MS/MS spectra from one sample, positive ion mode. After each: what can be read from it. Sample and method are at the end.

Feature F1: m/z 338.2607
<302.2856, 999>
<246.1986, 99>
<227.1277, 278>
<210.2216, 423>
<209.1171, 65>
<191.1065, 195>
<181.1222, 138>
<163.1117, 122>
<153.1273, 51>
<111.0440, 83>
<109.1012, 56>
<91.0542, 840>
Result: Composition C21H37ClN+; not identified further. Elutes at 9.6 min.

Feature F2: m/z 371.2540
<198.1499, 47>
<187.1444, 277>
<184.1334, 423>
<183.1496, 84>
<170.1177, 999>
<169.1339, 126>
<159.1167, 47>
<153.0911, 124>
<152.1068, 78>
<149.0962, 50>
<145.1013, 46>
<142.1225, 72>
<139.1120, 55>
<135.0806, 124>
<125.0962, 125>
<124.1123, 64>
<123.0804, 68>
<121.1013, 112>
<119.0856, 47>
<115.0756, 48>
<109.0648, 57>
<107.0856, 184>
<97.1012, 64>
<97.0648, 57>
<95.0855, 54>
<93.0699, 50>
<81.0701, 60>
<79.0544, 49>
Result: Ion formula probably C19H35N2O5+. Elutes at 7.2 min.
Fragment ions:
- 79.0544 = C6H7+
- 81.0701 = C6H9+
- 93.0699 = C7H9+
- 95.0855 = C7H11+
- 97.0648 = C6H9O+
- 97.1012 = C7H13+
- 107.0856 = C8H11+
- 109.0648 = C7H9O+
- 115.0756 = C6H11O2+
- 119.0856 = C9H11+
- 121.1013 = C9H13+
- 123.0804 = C8H11O+
- 124.1123 = C8H14N+
- 125.0962 = C8H13O+
- 135.0806 = C9H11O+
- 139.1120 = C9H15O+
- 142.1225 = C8H16NO+
- 145.1013 = C11H13+
- 149.0962 = C10H13O+
- 152.1068 = C9H14NO+
- 153.0911 = C9H13O2+
- 159.1167 = C12H15+
- 169.1339 = C9H17N2O+
- 170.1177 = C9H16NO2+
- 183.1496 = C10H19N2O+
- 184.1334 = C10H18NO2+
- 187.1444 = C9H19N2O2+
- 198.1499 = C11H20NO2+

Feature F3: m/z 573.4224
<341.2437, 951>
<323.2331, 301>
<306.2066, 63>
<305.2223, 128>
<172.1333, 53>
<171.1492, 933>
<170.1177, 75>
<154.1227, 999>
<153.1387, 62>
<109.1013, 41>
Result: Ion formula probably C29H57N4O7+. Elutes at 6.7 min.
Fragment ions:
- 109.1013 = C8H13+
- 153.1387 = C9H17N2+
- 154.1227 = C9H16NO+
- 170.1177 = C9H16NO2+
- 171.1492 = C9H19N2O+
- 172.1333 = C9H18NO2+
- 305.2223 = C18H29N2O2+
- 306.2066 = C18H28NO3+
- 323.2331 = C18H31N2O3+
- 341.2437 = C18H33N2O4+

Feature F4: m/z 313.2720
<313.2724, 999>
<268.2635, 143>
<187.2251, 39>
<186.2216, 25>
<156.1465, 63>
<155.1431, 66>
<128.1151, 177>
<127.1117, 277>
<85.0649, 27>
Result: By mass alone: 155.1431 C10H19O+, 127.1117 C8H15O+, 85.0649 C5H9O+. Elutes at 9.6 min.

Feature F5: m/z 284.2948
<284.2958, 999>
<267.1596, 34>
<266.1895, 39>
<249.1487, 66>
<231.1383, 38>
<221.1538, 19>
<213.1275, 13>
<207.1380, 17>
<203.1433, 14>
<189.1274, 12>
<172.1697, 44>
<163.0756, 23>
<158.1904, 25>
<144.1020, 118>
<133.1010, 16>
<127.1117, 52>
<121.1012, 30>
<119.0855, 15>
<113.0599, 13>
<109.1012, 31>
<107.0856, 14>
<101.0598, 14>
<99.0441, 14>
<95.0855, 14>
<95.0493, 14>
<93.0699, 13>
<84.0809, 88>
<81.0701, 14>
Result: Ion C18H38NO+, likely [M+H]+ of C18H37NO; structure open. Elutes at 7.8 min.

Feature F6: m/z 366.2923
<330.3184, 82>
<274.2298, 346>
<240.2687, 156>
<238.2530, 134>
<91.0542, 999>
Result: Ion C23H41ClN+, likely [M]+ of C23H41ClN; structure open. Class: Benzene and substituted derivatives. Elutes at 10.1 min.
Fragment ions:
- 91.0542 = C7H7+
- 238.2530 = C16H32N+
- 240.2687 = C16H34N+
- 274.2298 = C16H33ClN+
Structure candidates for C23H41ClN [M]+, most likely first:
- CCCCCCCCCCCCCC(Cl)[N+](C)(C)Cc1ccccc1 (in silico) (11%)
- CCCCCCCCCCCCC(Cl)C[N+](C)(C)Cc1ccccc1 (in silico) (4%)
- not listed (85%)

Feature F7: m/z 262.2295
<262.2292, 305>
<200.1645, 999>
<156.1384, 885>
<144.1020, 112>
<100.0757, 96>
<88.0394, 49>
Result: Not annotated. Elutes at 8.8 min.

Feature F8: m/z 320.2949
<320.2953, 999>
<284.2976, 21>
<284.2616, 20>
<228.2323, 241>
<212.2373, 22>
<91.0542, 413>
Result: Ion C21H38NO+, likely [M]+ of C21H38NO; structure open. Class: Benzene and substituted derivatives. Elutes at 7.4 min.
Fragment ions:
- 91.0542 = C7H7+
- 212.2373 = C14H30N+
- 228.2323 = C14H30NO+
- 320.2953 = C21H38NO+ precursor
Structure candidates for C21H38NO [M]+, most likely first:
- benzyl-(12-hydroxydodecyl)-dimethylazanium, C[N+](C)(CCCCCCCCCCCCO)Cc1ccccc1 (30%)
- benzyl-(2-hydroxydodecyl)-dimethylazanium, CCCCCCCCCCC(O)C[N+](C)(C)Cc1ccccc1 (12%)
- benzyl-(11-hydroxydodecyl)-dimethylazanium, CC(O)CCCCCCCCCC[N+](C)(C)Cc1ccccc1 (10%)
- not listed (48%)

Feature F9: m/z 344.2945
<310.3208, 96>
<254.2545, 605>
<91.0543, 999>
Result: Ion formula probably C23H38NO+. Elutes at 8.9 min.
Fragment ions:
- 91.0543 = C7H7+

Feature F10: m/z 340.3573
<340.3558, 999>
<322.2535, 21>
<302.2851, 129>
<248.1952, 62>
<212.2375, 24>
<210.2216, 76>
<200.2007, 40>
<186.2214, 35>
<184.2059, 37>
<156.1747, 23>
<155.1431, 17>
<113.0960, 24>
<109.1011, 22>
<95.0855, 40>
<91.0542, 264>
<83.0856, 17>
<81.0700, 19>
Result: Ion C22H46NO+, likely [M]+ of C22H46NO; structure open. Elutes at 9.7 min.

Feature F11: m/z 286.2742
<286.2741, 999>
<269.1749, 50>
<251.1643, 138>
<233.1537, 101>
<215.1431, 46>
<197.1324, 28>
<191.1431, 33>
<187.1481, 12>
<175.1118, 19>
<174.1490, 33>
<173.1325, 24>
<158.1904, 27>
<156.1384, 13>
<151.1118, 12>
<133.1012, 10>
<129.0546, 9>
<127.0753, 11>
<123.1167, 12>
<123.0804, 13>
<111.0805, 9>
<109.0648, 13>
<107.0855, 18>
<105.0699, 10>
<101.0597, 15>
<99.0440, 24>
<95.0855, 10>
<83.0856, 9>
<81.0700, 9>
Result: By mass alone: 174.1490 C9H20NO2+, 158.1904 C10H24N+, 156.1384 C9H18NO+, 101.0597 C5H9O2+, 83.0856 C6H11+, 81.0700 C6H9+. Elutes at 7.0 min.

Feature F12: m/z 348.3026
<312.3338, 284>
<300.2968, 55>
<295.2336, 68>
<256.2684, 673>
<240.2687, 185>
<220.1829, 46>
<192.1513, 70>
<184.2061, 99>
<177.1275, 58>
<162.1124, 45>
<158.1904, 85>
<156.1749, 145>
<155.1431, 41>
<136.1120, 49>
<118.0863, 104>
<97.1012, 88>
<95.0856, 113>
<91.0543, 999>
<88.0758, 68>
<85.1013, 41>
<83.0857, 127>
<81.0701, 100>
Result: By mass alone: 158.1904 C10H24N+, 156.1749 C10H22N+, 118.0863 C5H12NO2+, 97.1012 C7H13+, 95.0856 C7H11+, 91.0543 C7H7+, 88.0758 C4H10NO+, 83.0857 C6H11+, 81.0701 C6H9+. Elutes at 9.2 min.

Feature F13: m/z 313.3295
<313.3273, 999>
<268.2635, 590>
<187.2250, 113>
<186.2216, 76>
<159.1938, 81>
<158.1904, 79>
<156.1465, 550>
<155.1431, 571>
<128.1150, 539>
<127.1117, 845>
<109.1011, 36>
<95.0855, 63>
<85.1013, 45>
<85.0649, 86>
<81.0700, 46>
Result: Composition C20H42NO+; not identified further. What was isolated is the M+1 isotope of that ion. Elutes at 9.5 min.

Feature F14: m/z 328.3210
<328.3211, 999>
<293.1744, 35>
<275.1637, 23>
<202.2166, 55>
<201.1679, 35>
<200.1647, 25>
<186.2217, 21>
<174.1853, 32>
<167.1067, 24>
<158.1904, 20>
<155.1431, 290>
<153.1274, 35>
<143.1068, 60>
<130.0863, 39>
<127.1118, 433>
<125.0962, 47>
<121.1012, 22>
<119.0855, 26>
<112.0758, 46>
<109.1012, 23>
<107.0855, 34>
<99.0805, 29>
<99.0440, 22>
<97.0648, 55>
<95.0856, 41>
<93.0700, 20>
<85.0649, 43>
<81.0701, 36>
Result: [M+NH4]+ of C20H38O2; a weak lead is dec-9-enyl decanoate, C=CCCCCCCCCOC(=O)CCCCCCCCC or something close to it. Elutes at 7.8 min.
Fragment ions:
- 81.0701 = C6H9+
- 85.0649 = C5H9O+
- 93.0700 = C7H9+
- 95.0856 = C7H11+
- 97.0648 = C6H9O+
- 99.0440 = C5H7O2+
- 99.0805 = C6H11O+
- 107.0855 = C8H11+
- 109.1012 = C8H13+
- 119.0855 = C9H11+
- 121.1012 = C9H13+
- 125.0962 = C8H13O+
- 127.1118 = C8H15O+
- 143.1068 = C8H15O2+
- 153.1274 = C10H17O+
- 155.1431 = C10H19O+
- 158.1904 = C10H24N+
- 174.1853 = C10H24NO+
- 186.2217 = C12H28N+
- 200.1647 = C11H22NO2+
- 202.2166 = C12H28NO+
- 328.3211 = C20H42NO2+ precursor
Structure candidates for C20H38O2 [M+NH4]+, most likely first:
- dec-9-enyl decanoate, C=CCCCCCCCCOC(=O)CCCCCCCCC (51%)
- not listed (49%)

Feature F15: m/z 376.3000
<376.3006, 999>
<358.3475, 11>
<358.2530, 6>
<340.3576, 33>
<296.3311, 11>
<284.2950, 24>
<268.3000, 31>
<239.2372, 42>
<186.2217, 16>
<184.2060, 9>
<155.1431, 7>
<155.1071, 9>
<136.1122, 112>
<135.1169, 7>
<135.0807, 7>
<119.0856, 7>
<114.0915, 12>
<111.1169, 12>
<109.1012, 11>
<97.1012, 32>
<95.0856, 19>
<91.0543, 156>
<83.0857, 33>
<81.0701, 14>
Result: Ranked ion formulas (unconfirmed): C27H38N+ (score 0.30, explains 63%). By mass alone: 155.1071 C9H15O2+, 136.1122 C9H14N+, 114.0915 C6H12NO+, 111.1169 C8H15+, 109.1012 C8H13+, 97.1012 C7H13+, 95.0856 C7H11+, 91.0543 C7H7+, 83.0857 C6H11+, 81.0701 C6H9+. Elutes at 9.9 min.

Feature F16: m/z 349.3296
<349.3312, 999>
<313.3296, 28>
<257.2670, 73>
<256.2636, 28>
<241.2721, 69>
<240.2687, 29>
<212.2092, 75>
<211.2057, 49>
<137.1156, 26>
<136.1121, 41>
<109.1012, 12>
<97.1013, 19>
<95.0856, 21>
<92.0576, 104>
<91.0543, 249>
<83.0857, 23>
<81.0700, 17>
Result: Composition C23H42NO+; not identified further. Class: Benzene and substituted derivatives. What was isolated is the M+1 isotope of that ion. Elutes at 9.4 min.

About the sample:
Source given for the study: environmental samples
Instrument: Q Exactive
Study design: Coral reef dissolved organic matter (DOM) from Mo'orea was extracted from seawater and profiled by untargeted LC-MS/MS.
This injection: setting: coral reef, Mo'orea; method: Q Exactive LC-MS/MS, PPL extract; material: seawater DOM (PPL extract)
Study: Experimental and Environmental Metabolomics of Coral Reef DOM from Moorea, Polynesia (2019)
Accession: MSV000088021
